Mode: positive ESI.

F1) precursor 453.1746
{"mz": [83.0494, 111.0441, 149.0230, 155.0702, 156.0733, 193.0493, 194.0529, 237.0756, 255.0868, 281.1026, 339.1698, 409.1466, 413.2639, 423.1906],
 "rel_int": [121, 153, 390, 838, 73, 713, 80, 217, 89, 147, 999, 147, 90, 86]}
Likely formula C22H28O10 ([M+H]+, ion C22H29O10+). Likely class: Carboxylic acids and derivatives. Confidence 0.76. Elutes at 1276 s.
Assigned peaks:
83.0494 = C5H7O+
111.0441 = C6H7O2+
149.0230 = C8H5O3+
155.0702 = C8H11O3+
193.0493 = C10H9O4+
237.0756 = C12H13O5+
255.0868 = C12H15O6+
281.1026 = C14H17O6+
Chance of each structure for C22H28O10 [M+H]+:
0.30 O=C1CCCCC(=O)OCCOCCOC(=O)c2ccccc2C(=O)OCCOCCO1
0.23 O=C1CCCCC(=O)OCCOCCOC(=O)c2cccc(c2)C(=O)OCCOCCO1
0.03 O=C1CCCCC(=O)OCCOCCOC(=O)c2ccc(cc2)C(=O)OCCOCCO1 (in silico)
0.44 other

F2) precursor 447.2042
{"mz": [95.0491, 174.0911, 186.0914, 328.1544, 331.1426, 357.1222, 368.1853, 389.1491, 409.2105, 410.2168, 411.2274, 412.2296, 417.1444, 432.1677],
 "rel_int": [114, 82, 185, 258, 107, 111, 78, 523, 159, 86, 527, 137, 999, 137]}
Losses from the precursor: HCl to 411.2274. Elutes at 1300 s.

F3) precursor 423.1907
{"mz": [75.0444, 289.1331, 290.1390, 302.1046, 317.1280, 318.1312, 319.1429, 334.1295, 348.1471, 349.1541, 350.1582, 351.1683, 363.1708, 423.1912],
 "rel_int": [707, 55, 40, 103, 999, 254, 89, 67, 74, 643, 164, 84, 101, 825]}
Tentative composition C24H27N2O5+. Confidence 0.71. Elutes at 1282 s.
Assigned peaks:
75.0444 = C3H7O2+
289.1331 = C19H17N2O+
290.1390 = C16H20NO4+
302.1046 = C19H14N2O2+•
317.1280 = C20H17N2O2+
319.1429 = C20H19N2O2+
349.1541 = C21H21N2O3+
363.1708 = C22H23N2O3+
423.1912 = C24H27N2O5+ precursor

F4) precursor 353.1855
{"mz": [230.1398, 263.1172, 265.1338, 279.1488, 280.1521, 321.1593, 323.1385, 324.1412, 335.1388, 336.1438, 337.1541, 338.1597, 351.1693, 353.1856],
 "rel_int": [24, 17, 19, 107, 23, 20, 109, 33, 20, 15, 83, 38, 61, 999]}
Likely formula C21H24N2O3 ([M+H]+, ion C21H25N2O3+). Confidence 0.85. Elutes at 1284 s.
Assigned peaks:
263.1172 = C17H15N2O+
265.1338 = C17H17N2O+
279.1488 = C18H19N2O+
321.1593 = C20H21N2O2+
323.1385 = C19H19N2O3+
337.1541 = C20H21N2O3+
353.1856 = C21H25N2O3+ precursor

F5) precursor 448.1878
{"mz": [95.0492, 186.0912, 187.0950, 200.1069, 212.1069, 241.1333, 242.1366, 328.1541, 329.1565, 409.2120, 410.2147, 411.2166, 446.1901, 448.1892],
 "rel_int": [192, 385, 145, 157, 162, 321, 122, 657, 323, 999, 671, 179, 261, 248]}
Unassigned. Elutes at 1289 s.

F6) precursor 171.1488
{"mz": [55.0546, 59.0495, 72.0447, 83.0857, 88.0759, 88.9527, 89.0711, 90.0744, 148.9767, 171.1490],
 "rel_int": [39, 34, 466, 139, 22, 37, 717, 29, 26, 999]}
Likely formula C9H18N2O ([M+H]+, ion C9H19N2O+). Confidence 0.89. Elutes at 1287 s.
Assigned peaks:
55.0546 = C4H7+
59.0495 = C3H7O+
72.0447 = C3H6NO+
83.0857 = C6H11+
89.0711 = C3H9N2O+
171.1490 = C9H19N2O+ precursor
Chance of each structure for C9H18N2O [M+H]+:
0.14 3-Cyclohexyl-1,1-dimethylurea, CN(C)C(=O)NC1CCCCC1
0.86 other

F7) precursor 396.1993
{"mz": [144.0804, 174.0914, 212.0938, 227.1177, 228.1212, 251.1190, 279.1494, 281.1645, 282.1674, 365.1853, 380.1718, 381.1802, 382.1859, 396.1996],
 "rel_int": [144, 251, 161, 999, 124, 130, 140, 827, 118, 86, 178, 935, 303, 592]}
Likely formula C23H26N2O4 ([M+H]+, ion C23H27N2O4+). What was isolated is the M+1 isotope of that ion. Confidence 0.81. Elutes at 1286 s.

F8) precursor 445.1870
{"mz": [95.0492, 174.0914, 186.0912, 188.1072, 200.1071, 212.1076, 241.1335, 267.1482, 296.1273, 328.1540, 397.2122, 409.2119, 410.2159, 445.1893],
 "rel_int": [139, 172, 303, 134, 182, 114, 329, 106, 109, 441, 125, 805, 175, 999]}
Likely formula C24H29ClN2O4 ([M+H]+, ion C24H30ClN2O4+). Confidence 0.86. Elutes at 1270 s.
Assigned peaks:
95.0492 = C6H7O+
174.0914 = C11H12NO+
186.0912 = C12H12NO+
188.1072 = C12H14NO+
200.1071 = C13H14NO+
212.1076 = C14H14NO+
241.1335 = C15H17N2O+
296.1273 = C18H18NO3+
328.1540 = C19H22NO4+
397.2122 = C23H29N2O4+
409.2119 = C24H29N2O4+
445.1893 = C24H30ClN2O4+ precursor

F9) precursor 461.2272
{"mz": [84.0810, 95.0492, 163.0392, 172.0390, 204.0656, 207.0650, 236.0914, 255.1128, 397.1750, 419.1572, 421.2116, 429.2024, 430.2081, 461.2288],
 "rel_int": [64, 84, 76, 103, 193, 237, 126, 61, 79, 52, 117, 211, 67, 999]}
Losses from the precursor: CH4O to 429.2024. Low-mass fragments fit 84.0810 C5H10N+. Possible markers: 84.0810 (lysine or pipecolate immonium). Ranked ion formulas (unconfirmed): C24H33N2O7+ 0.34. Elutes at 1271 s.

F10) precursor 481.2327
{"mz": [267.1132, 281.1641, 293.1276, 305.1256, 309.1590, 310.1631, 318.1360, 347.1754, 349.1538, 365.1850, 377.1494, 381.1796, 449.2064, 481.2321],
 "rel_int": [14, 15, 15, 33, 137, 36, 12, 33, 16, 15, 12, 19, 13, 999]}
Likely formula C27H32N2O6 ([M+H]+, ion C27H33N2O6+). Confidence 0.82. Elutes at 1303 s.
Assigned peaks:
267.1132 = C16H15N2O2+
281.1641 = C18H21N2O+
293.1276 = C18H17N2O2+
305.1256 = C16H19NO5+•
309.1590 = C19H21N2O2+
347.1754 = C22H23N2O2+
349.1538 = C21H21N2O3+
365.1850 = C22H25N2O3+
377.1494 = C22H21N2O4+
381.1796 = C22H25N2O4+
449.2064 = C26H29N2O5+
481.2321 = C27H33N2O6+ precursor

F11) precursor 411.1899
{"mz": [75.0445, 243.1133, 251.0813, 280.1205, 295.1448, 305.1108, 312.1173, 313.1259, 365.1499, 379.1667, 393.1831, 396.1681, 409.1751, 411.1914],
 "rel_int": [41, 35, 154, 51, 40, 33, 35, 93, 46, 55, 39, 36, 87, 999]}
Losses from the precursor: C2H6O to 365.1499. Low-mass fragments fit 75.0445 C3H7O2+. Elutes at 1272 s.

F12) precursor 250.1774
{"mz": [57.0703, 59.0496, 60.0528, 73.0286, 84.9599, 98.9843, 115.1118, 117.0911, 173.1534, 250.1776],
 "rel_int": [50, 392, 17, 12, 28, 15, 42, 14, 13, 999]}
Tentatively 13-aminotridec-8-enoic acid, NCCCCC=CCCCCCCC(=O)O or a related isomer (C13H25NO2, [M+Na]+). Likely class: Fatty Acyls. Another ion of the same compound would help confirm this. Confidence 0.62. Elutes at 1283 s.
Assigned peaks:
57.0703 = C4H9+
59.0496 = C3H7O+
115.1118 = C7H15O+
250.1776 = C13H25NNaO2+ precursor

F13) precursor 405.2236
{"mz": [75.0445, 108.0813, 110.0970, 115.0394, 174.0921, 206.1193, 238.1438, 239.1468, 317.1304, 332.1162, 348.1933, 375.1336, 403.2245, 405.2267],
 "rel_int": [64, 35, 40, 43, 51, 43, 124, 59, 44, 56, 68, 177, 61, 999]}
Low-mass fragments fit 115.0394 C5H7O3+, 110.0970 C7H12N+, 108.0813 C7H10N+, 75.0445 C3H7O2+. Elutes at 1287 s.

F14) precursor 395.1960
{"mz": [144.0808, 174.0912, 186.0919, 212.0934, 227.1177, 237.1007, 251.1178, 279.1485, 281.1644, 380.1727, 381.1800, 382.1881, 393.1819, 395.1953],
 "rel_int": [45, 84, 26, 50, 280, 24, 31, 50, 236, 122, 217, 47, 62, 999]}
Likely formula C23H26N2O4 ([M+H]+, ion C23H27N2O4+). Confidence 0.86. Elutes at 1289 s.
Assigned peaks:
144.0808 = C10H10N+
174.0912 = C11H12NO+
186.0919 = C12H12NO+
212.0934 = C13H12N2O+•
227.1177 = C14H15N2O+
251.1178 = C16H15N2O+
279.1485 = C18H19N2O+
281.1644 = C18H21N2O+
380.1727 = C22H24N2O4+•
381.1800 = C22H25N2O4+
382.1881 = C22H26N2O4+•
395.1953 = C23H27N2O4+ precursor

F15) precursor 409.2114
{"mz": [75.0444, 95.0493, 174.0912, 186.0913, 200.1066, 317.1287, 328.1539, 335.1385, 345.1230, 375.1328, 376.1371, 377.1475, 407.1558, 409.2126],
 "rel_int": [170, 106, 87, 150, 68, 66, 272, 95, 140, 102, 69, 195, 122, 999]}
Tentative composition C24H29N2O4+. Confidence 0.82. Elutes at 1286 s.
Assigned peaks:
75.0444 = C3H7O2+
95.0493 = C6H7O+
174.0912 = C11H12NO+
186.0913 = C12H12NO+
200.1066 = C13H14NO+
328.1539 = C19H22NO4+
335.1385 = C20H19N2O3+
409.2126 = C24H29N2O4+ precursor

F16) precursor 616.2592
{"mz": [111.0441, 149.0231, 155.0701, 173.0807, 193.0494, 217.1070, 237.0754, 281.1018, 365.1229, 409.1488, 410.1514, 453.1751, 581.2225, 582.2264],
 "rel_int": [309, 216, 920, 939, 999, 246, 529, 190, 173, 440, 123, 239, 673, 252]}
Losses from the precursor: H2O + NH3 to 581.2225. Elutes at 1299 s.

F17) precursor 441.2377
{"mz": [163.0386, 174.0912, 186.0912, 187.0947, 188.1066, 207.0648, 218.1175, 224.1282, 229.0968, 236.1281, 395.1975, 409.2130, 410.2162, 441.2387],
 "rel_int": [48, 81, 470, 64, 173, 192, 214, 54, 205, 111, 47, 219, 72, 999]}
Likely formula C25H32N2O5 ([M+H]+, ion C25H33N2O5+). Confidence 0.85. Elutes at 1292 s.
Assigned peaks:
163.0386 = C9H7O3+
174.0912 = C11H12NO+
186.0912 = C12H12NO+
188.1066 = C12H14NO+
207.0648 = C11H11O4+
218.1175 = C13H16NO2+
224.1282 = C12H18NO3+
229.0968 = C13H13N2O2+
236.1281 = C13H18NO3+
395.1975 = C23H27N2O4+
409.2130 = C24H29N2O4+
441.2387 = C25H33N2O5+ precursor

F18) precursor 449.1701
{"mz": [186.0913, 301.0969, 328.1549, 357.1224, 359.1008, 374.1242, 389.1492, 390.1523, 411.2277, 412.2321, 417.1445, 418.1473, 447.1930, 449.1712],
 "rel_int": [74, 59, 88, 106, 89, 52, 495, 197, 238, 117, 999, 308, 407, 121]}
Losses from the precursor: CH4O to 417.1445, C2H4O2 to 389.1492. Elutes at 1299 s.

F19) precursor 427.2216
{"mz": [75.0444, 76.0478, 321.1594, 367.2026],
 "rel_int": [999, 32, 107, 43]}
Low-mass fragments fit 75.0444 C3H7O2+. Ranked ion formulas (unconfirmed): C24H31N2O5+ 0.21. Elutes at 1274 s.

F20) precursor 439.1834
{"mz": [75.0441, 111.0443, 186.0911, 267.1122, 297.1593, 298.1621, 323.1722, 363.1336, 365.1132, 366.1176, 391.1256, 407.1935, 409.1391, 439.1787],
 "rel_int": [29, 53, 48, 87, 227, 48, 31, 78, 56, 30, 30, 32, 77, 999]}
Low-mass fragments fit 111.0443 C6H7O2+, 75.0441 C3H7O2+. Elutes at 1299 s.

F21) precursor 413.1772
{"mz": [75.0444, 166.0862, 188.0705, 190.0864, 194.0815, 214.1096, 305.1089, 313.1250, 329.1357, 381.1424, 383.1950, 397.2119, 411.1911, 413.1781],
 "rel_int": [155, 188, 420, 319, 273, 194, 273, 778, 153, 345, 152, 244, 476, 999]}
Low-mass fragments fit 75.0444 C3H7O2+. Elutes at 1280 s.

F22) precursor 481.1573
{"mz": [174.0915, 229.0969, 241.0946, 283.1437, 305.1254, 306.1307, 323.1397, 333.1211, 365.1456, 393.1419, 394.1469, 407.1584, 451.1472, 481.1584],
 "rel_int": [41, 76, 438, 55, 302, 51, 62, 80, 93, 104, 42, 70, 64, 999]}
Losses from the precursor: CH2O to 451.1472, C2H2O3 to 407.1584, C6H8O6 to 305.1254. Elutes at 1294 s.

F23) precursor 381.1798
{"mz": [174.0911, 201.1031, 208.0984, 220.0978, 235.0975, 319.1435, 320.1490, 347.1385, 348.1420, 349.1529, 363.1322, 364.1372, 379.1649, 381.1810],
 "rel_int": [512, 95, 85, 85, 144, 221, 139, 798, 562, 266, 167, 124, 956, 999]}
Tentative composition C22H25N2O4+. Possibly formed in the source. Elutes at 1270 s.

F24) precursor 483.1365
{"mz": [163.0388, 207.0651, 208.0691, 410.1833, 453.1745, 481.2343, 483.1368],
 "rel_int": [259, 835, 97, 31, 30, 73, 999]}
Ranked ion formulas (unconfirmed): C22H24N2NaO9+ 0.18. Elutes at 1272 s.

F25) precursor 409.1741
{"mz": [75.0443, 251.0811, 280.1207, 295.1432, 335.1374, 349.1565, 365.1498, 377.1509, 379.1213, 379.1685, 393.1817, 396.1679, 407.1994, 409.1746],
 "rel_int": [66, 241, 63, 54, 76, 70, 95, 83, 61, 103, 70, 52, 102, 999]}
Low-mass fragments fit 75.0443 C3H7O2+. Elutes at 1271 s.

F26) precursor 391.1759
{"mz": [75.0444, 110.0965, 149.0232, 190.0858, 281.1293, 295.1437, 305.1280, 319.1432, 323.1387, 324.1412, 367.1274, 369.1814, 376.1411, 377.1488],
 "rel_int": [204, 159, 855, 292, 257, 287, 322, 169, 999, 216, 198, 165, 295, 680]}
Tentative composition C21H27O7+. Possibly formed in the source. Much of the strong signal is not assigned to this ion. Elutes at 1275 s.

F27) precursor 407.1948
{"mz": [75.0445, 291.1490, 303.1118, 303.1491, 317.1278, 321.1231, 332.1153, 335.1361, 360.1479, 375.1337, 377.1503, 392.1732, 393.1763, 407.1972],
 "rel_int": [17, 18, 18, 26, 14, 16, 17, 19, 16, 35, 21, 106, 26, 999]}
Low-mass fragments fit 75.0445 C3H7O2+. Elutes at 1273 s.

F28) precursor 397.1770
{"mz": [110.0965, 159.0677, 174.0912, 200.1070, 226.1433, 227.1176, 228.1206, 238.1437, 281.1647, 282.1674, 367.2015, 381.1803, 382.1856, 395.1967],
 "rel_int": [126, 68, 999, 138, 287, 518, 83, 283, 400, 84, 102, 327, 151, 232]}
Low-mass fragments fit 110.0965 C7H12N+. Ranked ion formulas (unconfirmed): C22H25N2O5+ 0.11. Elutes at 1278 s.

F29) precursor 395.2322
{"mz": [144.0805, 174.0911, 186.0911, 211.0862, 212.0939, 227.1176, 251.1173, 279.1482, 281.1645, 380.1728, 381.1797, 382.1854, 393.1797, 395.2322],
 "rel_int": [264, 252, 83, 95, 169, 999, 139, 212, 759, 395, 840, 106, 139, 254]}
Tentative composition C24H31N2O3+. Confidence 0.54. Elutes at 1286 s.
Assigned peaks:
144.0805 = C10H10N+
174.0911 = C11H12NO+
186.0911 = C12H12NO+
211.0862 = C13H11N2O+
212.0939 = C13H12N2O+•
227.1176 = C14H15N2O+
251.1173 = C16H15N2O+
279.1482 = C18H19N2O+
281.1645 = C18H21N2O+
395.2322 = C24H31N2O3+ precursor

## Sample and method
Species: Mitragyna speciosa
Acquired on: Q Exactive Plus
Strain: red vein
Material: leaf
Method: positive mode, Q Exactive Plus
Project: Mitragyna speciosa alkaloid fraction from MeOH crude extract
Keywords: Natural Product
